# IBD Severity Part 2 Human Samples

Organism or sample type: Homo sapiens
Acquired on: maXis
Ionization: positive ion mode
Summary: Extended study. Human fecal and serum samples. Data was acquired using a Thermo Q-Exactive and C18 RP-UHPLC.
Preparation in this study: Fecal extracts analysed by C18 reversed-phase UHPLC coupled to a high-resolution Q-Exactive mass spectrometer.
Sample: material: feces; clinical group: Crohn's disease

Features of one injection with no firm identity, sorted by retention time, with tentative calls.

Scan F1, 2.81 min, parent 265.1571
120.0810:1.00 C8H10N+
103.0549:0.46 C8H7+
121.0832:0.14
84.0822:0.05 C5H10N+
137.0205:0.04
72.0829:0.03
114.0573:0.03
94.0593:0.03
64.9784:0.03
What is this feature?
[M+H]+ of C14H20N2O3; probably Phenylalanylvaline, CC(C)C(NC(=O)C(N)Cc1ccccc1)C(=O)O or a near isomer. Class: Carboxylic acids and derivatives.
Chance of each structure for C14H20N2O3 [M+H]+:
  Phenylalanylvaline, CC(C)C(NC(=O)C(N)Cc1ccccc1)C(=O)O, p=0.76
  none of these, p=0.24

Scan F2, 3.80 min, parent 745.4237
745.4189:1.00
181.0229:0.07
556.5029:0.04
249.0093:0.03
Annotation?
Ion formula probably C32H66NaO17+. Another ion of the same compound would help confirm this.

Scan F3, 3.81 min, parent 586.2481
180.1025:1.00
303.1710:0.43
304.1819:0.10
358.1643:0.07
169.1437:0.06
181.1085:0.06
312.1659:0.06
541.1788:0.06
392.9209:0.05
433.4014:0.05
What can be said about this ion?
Tentative formulas, best first: C34H36NO8+ (score 0.16, explains 81%).

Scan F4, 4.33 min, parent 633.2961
508.2087:1.00 C27H30N3O7+
509.2179:0.80 C29H33O8+
465.2298:0.31
450.2046:0.22
510.2236:0.22
633.2971:0.18 C34H41N4O8+ precursor
345.1460:0.12 C18H21N2O5+
492.2120:0.10 C27H30N3O6+
491.2015:0.10 C31H27N2O4+
466.2231:0.09
436.1789:0.09 C25H26NO6+
508.1318:0.07
511.2248:0.06
259.1095:0.05 C14H15N2O3+
343.1693:0.04
343.1221:0.04
298.1733:0.04
393.2045:0.04
509.8652:0.04
355.1575:0.04
451.1995:0.04
502.2725:0.04
570.8265:0.04
476.1910:0.04
Identity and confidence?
Ion formula probably C34H41N4O8+.

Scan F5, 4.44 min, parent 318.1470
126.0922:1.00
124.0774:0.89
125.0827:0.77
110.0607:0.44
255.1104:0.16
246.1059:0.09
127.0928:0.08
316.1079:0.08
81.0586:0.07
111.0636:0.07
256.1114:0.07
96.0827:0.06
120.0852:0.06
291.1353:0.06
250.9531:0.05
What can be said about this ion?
Tentative formulas, best first: C14H25NO5P+ (score 0.10, explains 76%). Fragments with one fitting formula: 124.0774 C7H10NO+.

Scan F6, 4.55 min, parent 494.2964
414.3372:1.00 C27H44NO2+ loss of SO3
396.3253:0.42 C27H42NO+ loss of H2O4S
415.3384:0.22
494.2963:0.12 C27H44NO5S+ precursor
397.3304:0.12
429.2157:0.07
235.1020:0.06 C10H19O4S+
166.0875:0.06 C9H12NO2+
189.0140:0.06
158.9993:0.05
334.0215:0.05
239.1442:0.05 C17H19O+
180.1018:0.05 C10H14NO2+
188.9176:0.05
386.7996:0.05
450.1643:0.05
Best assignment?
C27H44NO5S+; most likely C27H43NO5S as [M+H]+. No structure assigned.

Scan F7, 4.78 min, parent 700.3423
410.1730:1.00
575.2528:0.28
303.1703:0.27 C17H23N2O3+
180.1022:0.22 C10H14NO2+
287.1055:0.22
411.1744:0.15
285.1617:0.13
576.2549:0.13
304.1736:0.06
243.1531:0.05 C12H23N2OS+
301.1535:0.05
412.1802:0.05
644.0143:0.04
286.1681:0.04
456.2372:0.04
565.8128:0.04
398.1754:0.04
378.1421:0.03
580.4526:0.03
287.1708:0.03
577.2653:0.03
450.1641:0.03
286.0923:0.03
343.1527:0.03
574.6949:0.03
What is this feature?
C35H50N5O8S+; most likely C35H49N5O8S as [M+H]+. No structure assigned. Class: Tetrapyrroles and derivatives.
Chance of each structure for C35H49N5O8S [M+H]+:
  CCC1=C(C)C(Cc2[nH]c(Cc3[nH]c(CC4NC(=O)C(C)=C4CC)c(C)c3CCC(=O)O)c(CCC(=O)NCCS(=O)(=O)O)c2C)NC1=O (in silico), p=0.06
  CCC1=C(C)C(Cc2[nH]c(Cc3[nH]c(CC4NC(=O)C(C)=C4CC)c(C)c3CCC(=O)NCCS(=O)(=O)O)c(CCC(=O)O)c2C)NC1=O (in silico), p=0.05
  none of these, p=0.89

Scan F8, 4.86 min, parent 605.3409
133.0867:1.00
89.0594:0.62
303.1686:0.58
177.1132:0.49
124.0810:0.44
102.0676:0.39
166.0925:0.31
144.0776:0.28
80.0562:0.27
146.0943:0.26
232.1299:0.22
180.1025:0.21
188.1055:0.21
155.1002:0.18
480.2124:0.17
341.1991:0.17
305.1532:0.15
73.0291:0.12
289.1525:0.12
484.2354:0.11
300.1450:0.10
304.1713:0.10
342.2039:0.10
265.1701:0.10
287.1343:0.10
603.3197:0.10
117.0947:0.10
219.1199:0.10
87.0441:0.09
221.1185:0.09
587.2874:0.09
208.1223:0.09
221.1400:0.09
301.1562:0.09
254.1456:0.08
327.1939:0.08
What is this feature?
Fragments with one fitting formula: 89.0594 C4H9O2+, 87.0441 C4H7O2+, 73.0291 C3H5O2+. Commonly read as 89.0594 (polyethylene glycol unit), though other structures fit.
